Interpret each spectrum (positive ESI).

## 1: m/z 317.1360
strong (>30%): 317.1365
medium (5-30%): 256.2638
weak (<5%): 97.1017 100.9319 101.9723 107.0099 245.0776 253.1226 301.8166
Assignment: Ion formula C16H22NaO5+; adduct and structure open. This ion alone may not settle the call. RT 9.0 min.

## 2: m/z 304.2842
strong (>30%): 122.0815 [C4H12NO3+ (C13H26 lost)] 304.2840 [C17H38NO3+ precursor]
medium (5-30%): 85.1012 [C6H13+]
weak (<5%): 86.0603 [C4H8NO+] 106.0866 [C4H12NO2+ (C13H26O lost)] 111.1164 [C8H15+ (C9H23NO3 lost)] 212.2396 255.1829 256.2650 [C16H34NO+ (CH4O2 lost)] 270.0475
Assignment: Best ion formula, uncertain: C17H38NO3+. This scan alone may not settle the call. RT 9.1 min.

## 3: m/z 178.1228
strong (>30%): 119.0494 [C8H7O+ (C3H9N lost)] 178.1229 [C11H16NO+ precursor]
medium (5-30%): 91.0544 [C7H7+ (C4H9NO lost)]
Assignment: Ion formula C11H16NO+; adduct and structure open. RT 9.1 min.

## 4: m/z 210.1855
strong (>30%): 210.1856 [C13H24NO+ precursor]
medium (5-30%): 81.0702 [C6H9+ (C7H15NO lost)] 83.0858 [C6H11+ (C7H13NO lost)] 95.0856 [C7H11+ (C6H13NO lost)] 151.0392 192.1019
weak (<5%): 109.1013 [C8H13+ (C5H11NO lost)] 133.1018 [C10H13+ (C3H11NO lost)] 168.0769 192.1754 [C13H22N+ (H2O lost)]
Assignment: Ion formula C13H24NO+; adduct and structure open. RT 9.1 min.

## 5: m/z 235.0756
strong (>30%): 105.0337 [C7H5O+ (C9H6O lost)] 235.0754 [C16H11O2+ precursor]
medium (5-30%): 170.9575 179.1071
weak (<5%): 119.0863 152.9474 179.2039 217.1961
Assignment: Best ion formula, uncertain: C16H11O2+. RT 9.1 min.

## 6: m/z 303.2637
strong (>30%): 226.1806 [C13H24NO2+ (C3H11NO lost)]
medium (5-30%): 163.1485 [C12H19+ (C4H16N2O3 lost)] 180.1750 258.2065 [C14H28NO3+ (C2H7N lost)] 259.1904
weak (<5%): 81.0701 173.1328 181.1587 208.1691
Assignment: Best ion formula, uncertain: C16H35N2O3+. RT 9.2 min.

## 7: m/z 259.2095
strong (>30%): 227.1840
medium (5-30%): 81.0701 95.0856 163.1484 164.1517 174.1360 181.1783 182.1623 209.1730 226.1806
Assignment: Ion formula C14H28NO3+; adduct and structure open. The selected precursor is its M+1 isotope peak. RT 9.2 min.

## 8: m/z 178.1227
strong (>30%): 119.0493 [C8H7O+ (C3H9N lost)] 178.1228 [C11H16NO+ precursor]
medium (5-30%): 91.0544 [C7H7+ (C4H9NO lost)]
Assignment: Ion formula C11H16NO+; adduct and structure open. RT 9.2 min.

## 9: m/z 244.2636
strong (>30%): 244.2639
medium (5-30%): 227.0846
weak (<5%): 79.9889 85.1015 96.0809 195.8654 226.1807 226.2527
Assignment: Precursor loses H2O to 226.2527. Small ions: 85.1015 C6H13+. RT 9.2 min.

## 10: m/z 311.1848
strong (>30%): 209.1175 [C12H17O3+ (C5H10O2 lost)] 237.1124 [C13H17O4+ (C4H10O lost)]
medium (5-30%): 153.0548 [C8H9O3+ (C9H18O2 lost)] 181.0499 [C9H9O4+ (C8H18O lost)] 255.1228 [C13H19O5+ (C4H8 lost)] 293.1738 [C17H25O4+ (H2O lost)] 311.1844 [C17H27O5+ precursor]
weak (<5%): 111.0438 [C6H7O2+] 125.0598 191.1067 [C12H15O2+ (C5H12O3 lost)]
Assignment: C17H27O5+; most likely C17H26O5 as [M+H]+. No structure assigned. RT 9.3 min.

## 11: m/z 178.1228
strong (>30%): 119.0493 [C8H7O+ (C3H9N lost)] 178.1229 [C11H16NO+ precursor]
medium (5-30%): 91.0544 [C7H7+ (C4H9NO lost)]
Assignment: Ion formula C11H16NO+; adduct and structure open. RT 9.3 min.

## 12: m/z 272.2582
strong (>30%): 100.0758 [C5H10NO+ (C11H24O lost)] 272.2587 [C16H34NO2+ precursor]
medium (5-30%): 87.0443 [C4H7O2+ (C12H27N lost)] 195.1380 212.2373 [C14H30N+ (C2H4O2 lost)] 237.1852 254.2478 [C16H32NO+ (H2O lost)]
weak (<5%): 191.1798 [C14H23+ (C2H11NO2 lost)] 255.1600 255.1957
Assignment: C16H34NO2+; most likely C16H33NO2 as [M+H]+. No structure assigned. RT 9.3 min.

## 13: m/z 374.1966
strong (>30%): 91.0544 [C7H7+]
medium (5-30%): 98.9844 149.0235 [C8H5O3+]
weak (<5%): 176.9891 181.1226 252.9982 275.2718 311.1290 313.0443 337.8804
Assignment: Best ion formula, uncertain: C21H28NO5+. RT 9.3 min.

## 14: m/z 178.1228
strong (>30%): 119.0494 [C8H7O+ (C3H9N lost)] 178.1229 [C11H16NO+ precursor]
medium (5-30%): 91.0544 [C7H7+ (C4H9NO lost)]
Assignment: Ion formula C11H16NO+; adduct and structure open. RT 9.4 min.

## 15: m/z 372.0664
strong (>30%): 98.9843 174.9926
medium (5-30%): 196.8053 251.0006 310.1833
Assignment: Tentative formulas, best first: C9H20NNaO11P+ (score 0.09, explains 81%). RT 9.4 min.

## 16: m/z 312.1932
strong (>30%): 312.1931 [C16H22N7+ precursor]
medium (5-30%): 107.0604 [C6H7N2+] 124.0870 [C6H10N3+ (C10H12N4 lost)] 148.0870 [C8H10N3+ (C8H12N4 lost)] 189.1144 [C10H13N4+ (C6H9N3 lost)] 230.1392
weak (<5%): 172.8739 228.7995 240.3002
Assignment: Best ion formula, uncertain: C16H22N7+. RT 9.4 min.

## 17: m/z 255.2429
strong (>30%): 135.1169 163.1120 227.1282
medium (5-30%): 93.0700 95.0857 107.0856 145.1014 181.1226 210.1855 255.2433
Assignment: Best ion formula, uncertain: C15H31N2O+. The call may need more than this one scan. Some main peaks are unassigned, so the spectrum may be mixed. RT 9.4 min.

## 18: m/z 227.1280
strong (>30%): 90.9768 135.1171 [C10H15+ (C2H4O4 lost)] 163.1120 [C11H15O+ (CH2O2 + H2O lost)] 227.1282 [C12H19O4+ precursor]
medium (5-30%): 93.0701 [C7H9+ (C5H10O4 lost)] 95.0859 [C7H11+ (C5H8O4 lost)] 100.1122 107.0856 [C8H11+ (C4H8O4 lost)] 145.1012 [C11H13+ (CH6O4 lost)] 181.1226 [C11H17O2+ (CH2O2 lost)]
Assignment: C12H19O4+; most likely C12H18O4 as [M+H]+. No structure assigned. RT 9.4 min.

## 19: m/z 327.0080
strong (>30%): 98.9843
medium (5-30%): 174.9923
weak (<5%): 95.0161 97.1010 109.1016 125.0965 [C8H13O+] 139.1129 189.1124 250.9997
Assignment: Best ion formula, uncertain: C9H19Cl3O4P+. RT 9.4 min.
Candidates for C9H18Cl3O4P [M+H]+, with the chance of each: Tris(2-chloropropyl) phosphate, CC(Cl)COP(=O)(OCC(C)Cl)OCC(C)Cl, p=0.38 | Tris(1-chloro-2-propyl)phosphate, CC(CCl)OP(=O)(OC(C)CCl)OC(C)CCl, p=0.17 | bis(1-chloropropan-2-yl) 2-chloropropyl phosphate, CC(Cl)COP(=O)(OC(C)CCl)OC(C)CCl, p=0.06 | 1-chloropropan-2-yl bis(2-chloropropyl) phosphate, CC(Cl)COP(=O)(OCC(C)Cl)OC(C)CCl, p=0.04 | Tris(3-chloropropyl) phosphate, O=P(OCCCCl)(OCCCCl)OCCCCl, p=0.04 | something else, p=0.31

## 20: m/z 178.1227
strong (>30%): 119.0493 [C8H7O+ (C3H9N lost)] 178.1228 [C11H16NO+ precursor]
medium (5-30%): 91.0543 [C7H7+ (C4H9NO lost)]
Assignment: Ion formula C11H16NO+; adduct and structure open. RT 9.5 min.

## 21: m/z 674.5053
strong (>30%): 117.0911 [C6H13O2+] 175.1333 [C9H19O3+]
medium (5-30%): 115.0757 [C6H11O2+] 233.1738 291.2168 [C15H31O5+] 447.3473
weak (<5%): 99.0802 101.0966
Assignment: [M+NH4]+ of C33H68O12, probably PPG (11), CC(O)COC(C)COC(C)COC(C)COC(C)COC(C)COC(C)COC(C)COC(C)COC(C)COC(C)CO. Class: Organooxygen compounds. RT 9.5 min.
Candidates for C33H68O12 [M+NH4]+, with the chance of each: PPG (11), CC(O)COC(C)COC(C)COC(C)COC(C)COC(C)COC(C)COC(C)COC(C)COC(C)COC(C)CO, p=0.71 | something else, p=0.29

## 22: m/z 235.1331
strong (>30%): 179.0706 [C10H11O3+ (C4H8 lost)] 179.1066 [C11H15O2+ (C3H4O lost)] 235.1336 [C14H19O3+ precursor]
medium (5-30%): 123.0440 [C7H7O2+ (C7H12O lost)] 133.1011 [C10H13+ (C4H6O3 lost)] 161.0597 [C10H9O2+ (C4H10O lost)] 175.1477 189.1269 [C13H17O+ (CH2O2 lost)] 217.1228 [C14H17O2+ (H2O lost)] 218.1116
Assignment: Ion formula C14H19O3+; adduct and structure open. This scan alone may not settle the call. RT 9.5 min.

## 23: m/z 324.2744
strong (>30%): 89.0599 [C4H9O2+ (piece *CCOCCO)] 133.0861 [C6H13O3+ (piece *CCOCCOCCO)] 195.1229 [C8H19O5+ (piece *OCCOCCOCCOCCO)] 307.2481 [C16H35O5+ (NH3 lost)]
medium (5-30%): 107.0702 [C4H11O3+ (piece *OCCOCCO)] 151.0968 [C6H15O4+ (piece *OCCOCCOCCO)] 177.1126 [C8H17O4+ (piece *CCOCCOCCOCCO)]
weak (<5%): 263.2773
Assignment: [M+NH4]+ of C16H34O5, probably CCCCCCCCOCCOCCOCCOCCO. Class: Organooxygen compounds. RT 9.5 min.
Candidates for C16H34O5 [M+NH4]+, with the chance of each: CCCCCCCCOCCOCCOCCOCCO, p=0.72 | something else, p=0.28

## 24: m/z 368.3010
strong (>30%): 89.0599 [C4H9O2+] 133.0862 [C6H13O3+] 239.1495 [C10H23O6+ (C8H19N lost)]
medium (5-30%): 177.1129 [C8H17O4+ (C10H25NO2 lost)] 227.8166 287.2368 291.6943 315.2325 333.2428 351.2742 [C18H39O6+ (NH3 lost)]
Assignment: Tentatively 3,6,9,12,15-Pentaoxatricosan-1-ol, CCCCCCCCOCCOCCOCCOCCOCCO (C18H38O6, [M+NH4]+). Class: Organooxygen compounds. RT 9.6 min.
Candidates for C18H38O6 [M+NH4]+, with the chance of each: 3,6,9,12,15-Pentaoxatricosan-1-ol, CCCCCCCCOCCOCCOCCOCCOCCO, p=0.69 | something else, p=0.31

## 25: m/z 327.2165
strong (>30%): 91.0544 [C7H7+] 98.9843 111.0443 [C6H7O2+]
medium (5-30%): 83.0494 [C5H7O+] 101.0599 [C5H9O2+] 129.0546 [C6H9O3+ (C12H22O2 lost)] 163.1482 [C12H19+ (C6H12O5 lost)] 181.1590 [C12H21O+ (C6H10O4 lost)]
weak (<5%): 95.0162 147.0652 [C6H11O4+ (C12H20O lost)]
Assignment: Best ion formula, uncertain: C18H31O5+. RT 9.6 min.

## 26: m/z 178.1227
strong (>30%): 119.0493 [C8H7O+ (C3H9N lost)] 178.1228 [C11H16NO+ precursor]
medium (5-30%): 91.0543 [C7H7+ (C4H9NO lost)]
Assignment: Ion formula C11H16NO+; adduct and structure open. RT 9.6 min.

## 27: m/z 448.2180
strong (>30%): 155.0705 [C8H11O3+]
medium (5-30%): 87.0442 [C4H7O2+] 241.1067 [C12H17O5+] 259.1180 [C12H19O6+ (C8H15NO4 lost)] 431.1894
weak (<5%): 173.0811 [C8H13O4+] 243.0699 345.1544
Assignment: Tentatively CC1CC(=O)OC(C)CC(=O)OC(C)CC(=O)OC(C)CC(=O)OC(C)CC(=O)O1 (C20H30O10, [M+NH4]+). RT 9.7 min.
Candidates for C20H30O10 [M+NH4]+, with the chance of each: CC1CC(=O)OC(C)CC(=O)OC(C)CC(=O)OC(C)CC(=O)OC(C)CC(=O)O1, p=0.66 | CCC1OC(=O)C(CC)OC(=O)C(CC)OC(=O)C(CC)OC(=O)C(CC)OC1=O, p=0.03 | something else, p=0.31

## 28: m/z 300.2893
strong (>30%): 282.2790 [C18H36NO+ (H2O lost)] 300.2897 [C18H38NO2+ precursor]
medium (5-30%): 100.0742
weak (<5%): 86.0588 265.2173
Assignment: A weak lead: SPB 18:1;O2, C18H37NO2, [M+H]+. RT 9.7 min.

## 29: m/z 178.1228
strong (>30%): 119.0493 [C8H7O+ (C3H9N lost)] 178.1228 [C11H16NO+ precursor]
medium (5-30%): 91.0543 [C7H7+ (C4H9NO lost)]
Assignment: Ion formula C11H16NO+; adduct and structure open. RT 9.7 min.

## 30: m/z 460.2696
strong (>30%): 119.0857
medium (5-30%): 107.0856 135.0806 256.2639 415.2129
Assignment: Tentative formulas, best first: C26H38NO6+ (score 0.85, explains 94%). Assuming C26H38NO6+: fragments: 415.2129 C24H31O6+, 135.0806 C9H11O+, 119.0857 C9H11+, 107.0856 C8H11+. RT 9.8 min.

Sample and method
Acquired on: Q-Exactive
Sample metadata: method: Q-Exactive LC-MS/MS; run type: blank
Dataset: DOM Scripps Pier - 02162016
